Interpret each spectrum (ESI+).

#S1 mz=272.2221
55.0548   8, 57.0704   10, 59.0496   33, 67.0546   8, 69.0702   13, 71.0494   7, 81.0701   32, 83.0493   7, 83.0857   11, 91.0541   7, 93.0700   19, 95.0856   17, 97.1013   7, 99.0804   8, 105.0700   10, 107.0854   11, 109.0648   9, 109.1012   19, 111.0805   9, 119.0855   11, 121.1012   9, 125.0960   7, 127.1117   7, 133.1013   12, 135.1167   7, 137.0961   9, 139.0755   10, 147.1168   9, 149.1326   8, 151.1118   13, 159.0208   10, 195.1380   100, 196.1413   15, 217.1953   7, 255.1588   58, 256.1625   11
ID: C15H30NO3+; most likely C15H26O3 as [M+NH4]+. No structure assigned. (p = 0.79). Observed at 3.3 min.
Annotated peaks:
m/z 195.1380 C12H19O2+
m/z 149.1326 C11H17+
m/z 147.1168 C11H15+
m/z 139.0755 C8H11O2+
m/z 137.0961 C9H13O+
m/z 135.1167 C10H15+
m/z 133.1013 C10H13+
m/z 127.1117 C8H15O+
m/z 125.0960 C8H13O+
m/z 121.1012 C9H13+
m/z 119.0855 C9H11+
m/z 111.0805 C7H11O+
m/z 109.1012 C8H13+
m/z 109.0648 C7H9O+
m/z 107.0854 C8H11+
m/z 105.0700 C8H9+
m/z 99.0804 C6H11O+
m/z 97.1013 C7H13+
m/z 95.0856 C7H11+
m/z 93.0700 C7H9+
m/z 91.0541 C7H7+
m/z 83.0857 C6H11+
m/z 83.0493 C5H7O+
m/z 81.0701 C6H9+
m/z 71.0494 C4H7O+
m/z 69.0702 C5H9+
m/z 67.0546 C5H7+
m/z 59.0496 C3H7O+
m/z 57.0704 C4H9+
m/z 55.0548 C4H7+

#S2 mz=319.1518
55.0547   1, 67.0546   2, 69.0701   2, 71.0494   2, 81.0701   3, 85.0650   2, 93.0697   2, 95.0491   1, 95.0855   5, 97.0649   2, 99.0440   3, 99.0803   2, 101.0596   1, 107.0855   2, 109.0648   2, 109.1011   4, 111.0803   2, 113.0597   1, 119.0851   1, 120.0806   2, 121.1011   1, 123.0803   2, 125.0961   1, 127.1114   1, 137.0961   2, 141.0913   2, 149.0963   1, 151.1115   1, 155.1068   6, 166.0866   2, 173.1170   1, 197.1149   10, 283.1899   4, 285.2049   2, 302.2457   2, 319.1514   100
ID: Low-mass fragments fit 155.1068 C9H15O2+, 149.0963 C10H13O+, 141.0913 C8H13O2+, 137.0961 C9H13O+, 125.0961 C8H13O+, 121.1011 C9H13+, 120.0806 C8H10N+, 119.0851 C9H11+, 113.0597 C6H9O2+, 109.1011 C8H13+, 109.0648 C7H9O+, 107.0855 C8H11+, 99.0440 C5H7O2+, 97.0649 C6H9O+, 95.0855 C7H11+, 95.0491 C6H7O+, 93.0697 C7H9+, 85.0650 C5H9O+, 81.0701 C6H9+, 71.0494 C4H7O+, 69.0701 C5H9+, 67.0546 C5H7+, 55.0547 C4H7+. Possible markers: 120.0806 (phenylalanine immonium). No formula scored well. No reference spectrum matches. Observed at 3.3 min.

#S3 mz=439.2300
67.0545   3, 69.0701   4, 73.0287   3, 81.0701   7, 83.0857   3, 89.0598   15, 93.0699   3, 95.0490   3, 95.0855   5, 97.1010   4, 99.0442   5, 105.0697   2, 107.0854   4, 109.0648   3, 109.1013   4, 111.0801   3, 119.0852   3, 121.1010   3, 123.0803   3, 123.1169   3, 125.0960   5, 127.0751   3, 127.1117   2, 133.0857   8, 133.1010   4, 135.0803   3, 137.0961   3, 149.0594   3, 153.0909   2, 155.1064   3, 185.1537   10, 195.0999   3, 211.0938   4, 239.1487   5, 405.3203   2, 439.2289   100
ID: C21H36NaO8+; most likely C21H36O8 as [M+Na]+. No structure assigned. (p = 0.87). Observed at 3.3 min.
Annotated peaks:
m/z 439.2289 precursor
m/z 239.1487 C10H23O6+
m/z 211.0938 C9H16NaO4+
m/z 195.0999 C9H16NaO3+
m/z 185.1537 C11H21O2+
m/z 155.1064 C9H15O2+
m/z 153.0909 C9H13O2+
m/z 149.0594 C9H9O2+
m/z 137.0961 C9H13O+
m/z 135.0803 C9H11O+
m/z 133.1010 C10H13+
m/z 133.0857 C6H13O3+
m/z 127.1117 C8H15O+
m/z 127.0751 C7H11O2+
m/z 125.0960 C8H13O+
m/z 123.1169 C9H15+
m/z 123.0803 C8H11O+
m/z 121.1010 C9H13+
m/z 119.0852 C9H11+
m/z 111.0801 C7H11O+
m/z 109.1013 C8H13+
m/z 109.0648 C7H9O+
m/z 107.0854 C8H11+
m/z 105.0697 C8H9+
m/z 99.0442 C5H7O2+
m/z 97.1010 C7H13+
m/z 95.0855 C7H11+
m/z 95.0490 C6H7O+
m/z 93.0699 C7H9+
m/z 89.0598 C4H9O2+
m/z 83.0857 C6H11+
m/z 81.0701 C6H9+
m/z 73.0287 C3H5O2+
m/z 69.0701 C5H9+
m/z 67.0545 C5H7+

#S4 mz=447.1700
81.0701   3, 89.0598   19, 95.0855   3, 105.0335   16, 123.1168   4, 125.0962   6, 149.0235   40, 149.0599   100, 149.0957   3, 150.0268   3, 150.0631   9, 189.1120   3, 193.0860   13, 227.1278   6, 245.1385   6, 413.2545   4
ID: Low-mass fragments fit 125.0962 C8H13O+, 89.0598 C4H9O2+. Possible markers: 89.0598 (polyethylene glycol unit). No formula scored well. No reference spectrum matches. Observed at 3.3 min.

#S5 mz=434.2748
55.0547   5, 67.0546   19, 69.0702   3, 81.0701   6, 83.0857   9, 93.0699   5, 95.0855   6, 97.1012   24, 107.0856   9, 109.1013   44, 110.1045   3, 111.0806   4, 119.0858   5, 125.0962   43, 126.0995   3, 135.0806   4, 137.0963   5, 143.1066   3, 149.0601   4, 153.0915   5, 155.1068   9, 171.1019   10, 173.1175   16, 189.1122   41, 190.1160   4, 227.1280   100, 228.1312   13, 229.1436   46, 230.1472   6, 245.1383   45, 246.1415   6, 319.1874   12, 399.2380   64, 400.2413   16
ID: C21H40NO8+; most likely C21H36O8 as [M+NH4]+. No structure assigned. (p = 0.99). Observed at 3.3 min.
Annotated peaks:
m/z 399.2380 C21H35O7+
m/z 245.1383 C12H21O5+
m/z 229.1436 C12H21O4+
m/z 227.1280 C12H19O4+
m/z 189.1122 C9H17O4+
m/z 173.1175 C9H17O3+
m/z 171.1019 C9H15O3+
m/z 155.1068 C9H15O2+
m/z 153.0915 C9H13O2+
m/z 137.0963 C9H13O+
m/z 135.0806 C9H11O+
m/z 125.0962 C8H13O+
m/z 119.0858 C9H11+
m/z 109.1013 C8H13+
m/z 107.0856 C8H11+
m/z 97.1012 C7H13+
m/z 95.0855 C7H11+
m/z 93.0699 C7H9+
m/z 83.0857 C6H11+
m/z 81.0701 C6H9+
m/z 67.0546 C5H7+
m/z 55.0547 C4H7+

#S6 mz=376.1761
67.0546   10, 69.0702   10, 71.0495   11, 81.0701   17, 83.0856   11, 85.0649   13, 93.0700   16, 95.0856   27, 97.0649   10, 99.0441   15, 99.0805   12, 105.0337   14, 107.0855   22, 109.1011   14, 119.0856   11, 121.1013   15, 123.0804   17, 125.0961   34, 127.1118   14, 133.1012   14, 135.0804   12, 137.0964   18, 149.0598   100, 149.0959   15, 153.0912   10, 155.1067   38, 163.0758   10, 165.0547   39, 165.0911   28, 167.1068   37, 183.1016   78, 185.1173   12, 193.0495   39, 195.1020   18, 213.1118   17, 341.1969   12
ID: Tentatively Triethylene glycol dibenzoate, O=C(OCCOCCOCCOC(=O)c1ccccc1)c1ccccc1 or a related isomer (C20H22O6, [M+NH4]+). (p = 0.69). Observed at 3.3 min.
Structure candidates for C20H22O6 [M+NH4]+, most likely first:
Triethylene glycol dibenzoate, O=C(OCCOCCOCCOC(=O)c1ccccc1)c1ccccc1 0.25
none of these 0.75
Annotated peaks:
m/z 213.1118 C11H17O4+
m/z 195.1020 C11H15O3+
m/z 193.0495 C10H9O4+
m/z 185.1173 C10H17O3+
m/z 183.1016 C10H15O3+
m/z 167.1068 C10H15O2+
m/z 165.0911 C10H13O2+
m/z 165.0547 C9H9O3+
m/z 163.0758 C10H11O2+
m/z 155.1067 C9H15O2+
m/z 153.0912 C9H13O2+
m/z 149.0959 C10H13O+
m/z 149.0598 C9H9O2+
m/z 137.0964 C9H13O+
m/z 135.0804 C9H11O+
m/z 133.1012 C10H13+
m/z 127.1118 C8H15O+
m/z 125.0961 C8H13O+
m/z 123.0804 C8H11O+
m/z 121.1013 C9H13+
m/z 119.0856 C9H11+
m/z 109.1011 C8H13+
m/z 107.0855 C8H11+
m/z 105.0337 C7H5O+
m/z 99.0805 C6H11O+
m/z 99.0441 C5H7O2+
m/z 97.0649 C6H9O+
m/z 95.0856 C7H11+
m/z 93.0700 C7H9+
m/z 85.0649 C5H9O+
m/z 83.0856 C6H11+
m/z 81.0701 C6H9+
m/z 71.0495 C4H7O+
m/z 69.0702 C5H9+
m/z 67.0546 C5H7+

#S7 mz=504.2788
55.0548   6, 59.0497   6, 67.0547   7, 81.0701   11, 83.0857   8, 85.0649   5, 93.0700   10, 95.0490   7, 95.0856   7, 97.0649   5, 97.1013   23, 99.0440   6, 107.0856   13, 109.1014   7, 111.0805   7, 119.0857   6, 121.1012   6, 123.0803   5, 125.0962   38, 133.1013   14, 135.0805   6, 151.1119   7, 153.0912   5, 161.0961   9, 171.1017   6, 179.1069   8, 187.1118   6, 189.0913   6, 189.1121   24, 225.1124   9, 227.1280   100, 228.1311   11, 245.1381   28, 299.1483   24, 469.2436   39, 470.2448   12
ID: C24H42NO10+; most likely C24H38O10 as [M+NH4]+. No structure assigned. A better scan would help confirm this. (p = 0.82). Observed at 3.2 min.
Annotated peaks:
m/z 469.2436 C24H37O9+
m/z 299.1483 C15H23O6+
m/z 245.1381 C12H21O5+
m/z 227.1280 C12H19O4+
m/z 225.1124 C12H17O4+
m/z 189.1121 C9H17O4+
m/z 189.0913 C12H13O2+
m/z 187.1118 C13H15O+
m/z 179.1069 C11H15O2+
m/z 171.1017 C9H15O3+
m/z 161.0961 C11H13O+
m/z 153.0912 C9H13O2+
m/z 151.1119 C10H15O+
m/z 135.0805 C9H11O+
m/z 133.1013 C10H13+
m/z 125.0962 C8H13O+
m/z 123.0803 C8H11O+
m/z 121.1012 C9H13+
m/z 119.0857 C9H11+
m/z 111.0805 C7H11O+
m/z 109.1014 C8H13+
m/z 107.0856 C8H11+
m/z 99.0440 C5H7O2+
m/z 97.1013 C7H13+
m/z 97.0649 C6H9O+
m/z 95.0856 C7H11+
m/z 95.0490 C6H7O+
m/z 93.0700 C7H9+
m/z 85.0649 C5H9O+
m/z 83.0857 C6H11+
m/z 81.0701 C6H9+
m/z 67.0547 C5H7+
m/z 59.0497 C3H7O+
m/z 55.0548 C4H7+

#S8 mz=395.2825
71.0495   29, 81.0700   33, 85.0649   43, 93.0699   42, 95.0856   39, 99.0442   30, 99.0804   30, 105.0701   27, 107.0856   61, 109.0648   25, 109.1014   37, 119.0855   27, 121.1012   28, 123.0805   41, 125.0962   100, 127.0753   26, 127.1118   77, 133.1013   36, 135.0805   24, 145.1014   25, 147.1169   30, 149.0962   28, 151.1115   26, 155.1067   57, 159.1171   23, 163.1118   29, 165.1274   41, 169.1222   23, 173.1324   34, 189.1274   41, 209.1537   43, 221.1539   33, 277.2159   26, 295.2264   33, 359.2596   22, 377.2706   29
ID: Low-mass fragments fit 173.1324 C13H17+, 163.1118 C11H15O+, 159.1171 C12H15+, 155.1067 C9H15O2+, 149.0962 C10H13O+, 147.1169 C11H15+, 145.1014 C11H13+, 135.0805 C9H11O+, 133.1013 C10H13+, 127.1118 C8H15O+, 125.0962 C8H13O+, 123.0805 C8H11O+, 121.1012 C9H13+, 119.0855 C9H11+, 109.1014 C8H13+, 109.0648 C7H9O+, 107.0856 C8H11+, 105.0701 C8H9+, 99.0804 C6H11O+, 99.0442 C5H7O2+, 95.0856 C7H11+, 93.0699 C7H9+, 85.0649 C5H9O+, 81.0700 C6H9+, 71.0495 C4H7O+. Formula candidates: C20H43O5S+ (96% of fragment height); C22H40N2O2P+ (96% of fragment height). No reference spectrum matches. Observed at 3.2 min.

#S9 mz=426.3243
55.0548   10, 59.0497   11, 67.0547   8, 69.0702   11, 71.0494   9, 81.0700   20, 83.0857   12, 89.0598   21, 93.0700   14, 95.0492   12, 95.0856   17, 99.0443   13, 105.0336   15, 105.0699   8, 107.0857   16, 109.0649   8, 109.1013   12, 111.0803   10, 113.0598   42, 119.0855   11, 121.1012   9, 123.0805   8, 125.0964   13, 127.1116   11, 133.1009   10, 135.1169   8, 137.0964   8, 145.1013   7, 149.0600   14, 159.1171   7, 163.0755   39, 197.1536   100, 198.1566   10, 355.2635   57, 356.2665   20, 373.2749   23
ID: Low-mass fragments fit 159.1171 C12H15+, 145.1013 C11H13+, 137.0964 C9H13O+, 135.1169 C10H15+, 133.1009 C10H13+, 125.0964 C8H13O+, 123.0805 C8H11O+, 121.1012 C9H13+, 119.0855 C9H11+, 113.0598 C6H9O2+, 109.1013 C8H13+, 109.0649 C7H9O+, 107.0857 C8H11+, 105.0699 C8H9+, 99.0443 C5H7O2+, 95.0856 C7H11+, 95.0492 C6H7O+, 93.0700 C7H9+, 89.0598 C4H9O2+, 83.0857 C6H11+, 81.0700 C6H9+, 71.0494 C4H7O+, 69.0702 C5H9+, 67.0547 C5H7+, 59.0497 C3H7O+, 55.0548 C4H7+. Possible markers: 89.0598 (polyethylene glycol unit). No formula scored well. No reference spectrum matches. Observed at 3.3 min.

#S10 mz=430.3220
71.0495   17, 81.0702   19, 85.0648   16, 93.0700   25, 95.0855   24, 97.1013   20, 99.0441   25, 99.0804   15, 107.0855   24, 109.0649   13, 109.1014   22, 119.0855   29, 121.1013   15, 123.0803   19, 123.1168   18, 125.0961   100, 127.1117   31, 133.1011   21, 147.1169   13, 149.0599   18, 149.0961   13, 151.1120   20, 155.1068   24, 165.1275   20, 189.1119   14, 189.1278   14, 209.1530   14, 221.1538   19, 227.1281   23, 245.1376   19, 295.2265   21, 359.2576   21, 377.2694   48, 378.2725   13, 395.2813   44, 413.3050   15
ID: Low-mass fragments fit 165.1275 C11H17O+, 155.1068 C9H15O2+, 151.1120 C10H15O+, 147.1169 C11H15+, 133.1011 C10H13+, 127.1117 C8H15O+, 125.0961 C8H13O+, 123.1168 C9H15+, 121.1013 C9H13+, 119.0855 C9H11+, 109.1014 C8H13+, 109.0649 C7H9O+, 107.0855 C8H11+, 99.0804 C6H11O+, 99.0441 C5H7O2+, 97.1013 C7H13+, 95.0855 C7H11+, 93.0700 C7H9+, 85.0648 C5H9O+, 81.0702 C6H9+, 71.0495 C4H7O+. No formula scored well. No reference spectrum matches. Observed at 3.3 min.

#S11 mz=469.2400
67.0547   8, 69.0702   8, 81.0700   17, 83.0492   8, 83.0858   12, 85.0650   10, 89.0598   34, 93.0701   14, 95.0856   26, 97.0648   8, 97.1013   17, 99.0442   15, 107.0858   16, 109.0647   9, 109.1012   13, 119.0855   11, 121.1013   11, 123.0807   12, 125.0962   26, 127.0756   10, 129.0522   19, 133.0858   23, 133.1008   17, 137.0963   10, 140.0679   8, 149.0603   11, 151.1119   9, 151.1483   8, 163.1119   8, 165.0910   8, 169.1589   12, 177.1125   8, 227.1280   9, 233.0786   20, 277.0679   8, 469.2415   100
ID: Best ion formula, uncertain: C22H38NaO9+. Observed at 3.2 min.
Annotated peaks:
m/z 469.2415 precursor
m/z 233.0786 C11H14NaO4+
m/z 227.1280 C12H19O4+
m/z 177.1125 C8H17O4+
m/z 169.1589 C11H21O+
m/z 165.0910 C10H13O2+
m/z 163.1119 C11H15O+
m/z 151.1483 C11H19+
m/z 151.1119 C10H15O+
m/z 149.0603 C9H9O2+
m/z 137.0963 C9H13O+
m/z 133.1008 C10H13+
m/z 133.0858 C6H13O3+
m/z 129.0522 C4H10NaO3+
m/z 127.0756 C7H11O2+
m/z 125.0962 C8H13O+
m/z 123.0807 C8H11O+
m/z 121.1013 C9H13+
m/z 119.0855 C9H11+
m/z 109.1012 C8H13+
m/z 109.0647 C7H9O+
m/z 107.0858 C8H11+
m/z 99.0442 C5H7O2+
m/z 97.1013 C7H13+
m/z 97.0648 C6H9O+
m/z 95.0856 C7H11+
m/z 93.0701 C7H9+
m/z 89.0598 C4H9O2+
m/z 85.0650 C5H9O+
m/z 83.0858 C6H11+
m/z 83.0492 C5H7O+
m/z 81.0700 C6H9+
m/z 69.0702 C5H9+
m/z 67.0547 C5H7+

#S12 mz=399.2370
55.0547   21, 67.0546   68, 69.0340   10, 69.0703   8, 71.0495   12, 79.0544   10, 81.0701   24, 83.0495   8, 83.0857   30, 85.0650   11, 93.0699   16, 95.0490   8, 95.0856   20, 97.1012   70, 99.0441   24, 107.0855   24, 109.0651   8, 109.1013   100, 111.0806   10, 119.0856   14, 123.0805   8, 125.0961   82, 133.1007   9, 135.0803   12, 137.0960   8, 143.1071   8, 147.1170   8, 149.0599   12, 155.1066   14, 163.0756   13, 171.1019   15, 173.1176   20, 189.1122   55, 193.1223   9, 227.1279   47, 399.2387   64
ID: Best ion formula, uncertain: C21H35O7+. A better scan would help confirm this. (p = 0.76). Observed at 3.3 min.
Annotated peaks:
m/z 399.2387 precursor
m/z 227.1279 C12H19O4+
m/z 193.1223 C12H17O2+
m/z 189.1122 C9H17O4+
m/z 173.1176 C9H17O3+
m/z 171.1019 C9H15O3+
m/z 163.0756 C10H11O2+
m/z 155.1066 C9H15O2+
m/z 149.0599 C9H9O2+
m/z 147.1170 C11H15+
m/z 143.1071 C8H15O2+
m/z 137.0960 C9H13O+
m/z 135.0803 C9H11O+
m/z 133.1007 C10H13+
m/z 125.0961 C8H13O+
m/z 123.0805 C8H11O+
m/z 119.0856 C9H11+
m/z 111.0806 C7H11O+
m/z 109.1013 C8H13+
m/z 109.0651 C7H9O+
m/z 107.0855 C8H11+
m/z 99.0441 C5H7O2+
m/z 97.1012 C7H13+
m/z 95.0856 C7H11+
m/z 95.0490 C6H7O+
m/z 93.0699 C7H9+
m/z 85.0650 C5H9O+
m/z 83.0857 C6H11+
m/z 83.0495 C5H7O+
m/z 81.0701 C6H9+
m/z 79.0544 C6H7+
m/z 71.0495 C4H7O+
m/z 69.0703 C5H9+
m/z 69.0340 C4H5O+
m/z 67.0546 C5H7+
m/z 55.0547 C4H7+

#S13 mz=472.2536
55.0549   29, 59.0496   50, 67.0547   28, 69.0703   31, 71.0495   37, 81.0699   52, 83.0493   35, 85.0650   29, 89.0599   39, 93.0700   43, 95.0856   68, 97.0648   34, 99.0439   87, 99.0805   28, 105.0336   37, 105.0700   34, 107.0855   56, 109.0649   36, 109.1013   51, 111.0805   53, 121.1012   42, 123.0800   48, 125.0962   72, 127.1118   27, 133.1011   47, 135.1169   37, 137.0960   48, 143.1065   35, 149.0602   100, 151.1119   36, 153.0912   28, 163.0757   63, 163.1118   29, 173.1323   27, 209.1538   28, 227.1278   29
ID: Best ion formula, uncertain: C21H39NNaO9+. Another ion of the same compound would help confirm this. (p = 0.81). Observed at 3.2 min.
Annotated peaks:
m/z 227.1278 C12H19O4+
m/z 209.1538 C13H21O2+
m/z 173.1323 C13H17+
m/z 163.1118 C11H15O+
m/z 163.0757 C10H11O2+
m/z 153.0912 C9H13O2+
m/z 151.1119 C10H15O+
m/z 149.0602 C9H9O2+
m/z 143.1065 C8H15O2+
m/z 137.0960 C9H13O+
m/z 135.1169 C10H15+
m/z 133.1011 C10H13+
m/z 127.1118 C8H15O+
m/z 125.0962 C8H13O+
m/z 123.0800 C8H11O+
m/z 121.1012 C9H13+
m/z 111.0805 C7H11O+
m/z 109.1013 C8H13+
m/z 109.0649 C7H9O+
m/z 107.0855 C8H11+
m/z 105.0700 C8H9+
m/z 105.0336 C7H5O+
m/z 99.0805 C6H11O+
m/z 99.0439 C5H7O2+
m/z 97.0648 C6H9O+
m/z 95.0856 C7H11+
m/z 93.0700 C7H9+
m/z 89.0599 C4H9O2+
m/z 85.0650 C5H9O+
m/z 83.0493 C5H7O+
m/z 81.0699 C6H9+
m/z 71.0495 C4H7O+
m/z 69.0703 C5H9+
m/z 67.0547 C5H7+
m/z 59.0496 C3H7O+
m/z 55.0549 C4H7+

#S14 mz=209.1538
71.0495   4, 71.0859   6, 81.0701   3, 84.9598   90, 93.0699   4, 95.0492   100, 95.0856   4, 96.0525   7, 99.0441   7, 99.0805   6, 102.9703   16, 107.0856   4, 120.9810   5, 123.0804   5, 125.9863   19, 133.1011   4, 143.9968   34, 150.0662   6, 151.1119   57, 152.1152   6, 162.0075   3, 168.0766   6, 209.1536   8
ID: C13H21O2+; most likely C13H20O2 as [M+H]+. No structure assigned. Some main peaks are unassigned, so the spectrum may be mixed. Observed at 3.3 min.

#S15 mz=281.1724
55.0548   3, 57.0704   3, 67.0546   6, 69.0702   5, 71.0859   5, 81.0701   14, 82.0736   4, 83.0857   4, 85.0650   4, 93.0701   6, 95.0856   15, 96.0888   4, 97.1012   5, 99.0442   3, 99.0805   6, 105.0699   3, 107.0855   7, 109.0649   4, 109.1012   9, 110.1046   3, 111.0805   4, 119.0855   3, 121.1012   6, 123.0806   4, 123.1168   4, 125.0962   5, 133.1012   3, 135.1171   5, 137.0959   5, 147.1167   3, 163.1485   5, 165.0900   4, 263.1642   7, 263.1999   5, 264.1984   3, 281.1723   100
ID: C14H26NaO4+; most likely C14H26O4 as [M+Na]+. No structure assigned. A better scan would help confirm this. (p = 0.70). Observed at 3.3 min.
Structure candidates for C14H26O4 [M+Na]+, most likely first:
Tetradecanedioic acid, O=C(O)CCCCCCCCCCCCC(=O)O 0.14
none of these 0.86
Annotated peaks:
m/z 281.1723 precursor
m/z 163.1485 C12H19+
m/z 147.1167 C11H15+
m/z 137.0959 C9H13O+
m/z 135.1171 C10H15+
m/z 133.1012 C10H13+
m/z 125.0962 C8H13O+
m/z 123.1168 C9H15+
m/z 123.0806 C8H11O+
m/z 121.1012 C9H13+
m/z 119.0855 C9H11+
m/z 111.0805 C7H11O+
m/z 109.1012 C8H13+
m/z 109.0649 C7H9O+
m/z 107.0855 C8H11+
m/z 105.0699 C8H9+
m/z 99.0805 C6H11O+
m/z 99.0442 C5H7O2+
m/z 97.1012 C7H13+
m/z 95.0856 C7H11+
m/z 93.0701 C7H9+
m/z 85.0650 C5H9O+
m/z 83.0857 C6H11+
m/z 81.0701 C6H9+
m/z 71.0859 C5H11+
m/z 69.0702 C5H9+
m/z 67.0546 C5H7+
m/z 57.0704 C4H9+
m/z 55.0548 C4H7+

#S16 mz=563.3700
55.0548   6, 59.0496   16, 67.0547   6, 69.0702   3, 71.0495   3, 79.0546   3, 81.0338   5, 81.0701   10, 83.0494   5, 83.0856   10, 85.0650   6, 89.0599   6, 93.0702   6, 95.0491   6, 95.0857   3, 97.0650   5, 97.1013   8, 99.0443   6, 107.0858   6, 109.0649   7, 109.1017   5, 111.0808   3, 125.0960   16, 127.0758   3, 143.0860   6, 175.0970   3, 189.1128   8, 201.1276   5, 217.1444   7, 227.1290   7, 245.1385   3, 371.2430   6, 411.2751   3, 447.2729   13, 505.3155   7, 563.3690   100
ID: Low-mass fragments fit 143.0860 C11H11+, 127.0758 C7H11O2+, 111.0808 C7H11O+, 109.1017 C8H13+, 109.0649 C7H9O+, 107.0858 C8H11+, 99.0443 C5H7O2+, 97.1013 C7H13+, 97.0650 C6H9O+, 95.0857 C7H11+, 95.0491 C6H7O+, 93.0702 C7H9+, 89.0599 C4H9O2+, 85.0650 C5H9O+, 83.0856 C6H11+, 83.0494 C5H7O+, 81.0701 C6H9+, 81.0338 C5H5O+, 79.0546 C6H7+, 71.0495 C4H7O+, 69.0702 C5H9+, 67.0547 C5H7+, 59.0496 C3H7O+, 55.0548 C4H7+. Possible markers: 89.0599 (polyethylene glycol unit). Formula candidates: C31H51N2O7+ (100% of fragment height). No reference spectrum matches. Observed at 3.3 min.

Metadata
Species: Homo sapiens
Acquired on: Q Exactive
Method: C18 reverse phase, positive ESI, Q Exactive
Material: oral cavity swab
Time: day 3
Extract: ethanol-water (9:1)
Keywords: SEED, untargeted metabolomics, fecal
